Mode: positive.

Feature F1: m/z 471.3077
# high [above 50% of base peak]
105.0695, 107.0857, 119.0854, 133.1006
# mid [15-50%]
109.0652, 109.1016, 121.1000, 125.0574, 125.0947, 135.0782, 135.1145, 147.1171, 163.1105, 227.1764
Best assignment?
Tentative composition C27H44NaO5+. This spectrum alone may not be enough to confirm it. (p = 0.53). Eluted at 13.7 min.
Annotated peaks: 105.0695 C8H9+ | 107.0857 C8H11+ | 109.0652 C7H9O+ | 109.1016 C8H13+ | 119.0854 C9H11+ | 125.0574 C5H10NaO2+ | 135.0782 C7H12NaO+ | 147.1171 C11H15+ | 163.1105 C11H15O+

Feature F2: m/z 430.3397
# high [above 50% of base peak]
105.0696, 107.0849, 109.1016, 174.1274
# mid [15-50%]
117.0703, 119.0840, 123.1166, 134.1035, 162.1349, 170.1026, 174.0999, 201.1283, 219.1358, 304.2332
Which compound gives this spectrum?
Low-mass fragments fit 174.1274 C12H16N+, 123.1166 C9H15+, 117.0703 C9H9+, 109.1016 C8H13+, 107.0849 C8H11+, 105.0696 C8H9+. Formula: undetermined. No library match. Eluted at 13.7 min.

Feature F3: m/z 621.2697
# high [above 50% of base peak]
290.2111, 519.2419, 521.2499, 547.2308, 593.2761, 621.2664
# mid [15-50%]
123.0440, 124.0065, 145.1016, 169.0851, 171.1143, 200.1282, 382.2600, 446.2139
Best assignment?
Losses from the precursor: CO to 593.2761. Low-mass fragments fit 145.1016 C11H13+. Formula: undetermined. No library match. Eluted at 13.7 min.

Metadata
Source: Oldenlandia diffusa
Mass spectrometer: 6545 Q-TOF LC/MS
Preparation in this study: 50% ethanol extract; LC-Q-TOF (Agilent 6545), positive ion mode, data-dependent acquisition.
Extract: 50% ethanol
Material: herbal medicine (traditional Chinese medicine) extract
Data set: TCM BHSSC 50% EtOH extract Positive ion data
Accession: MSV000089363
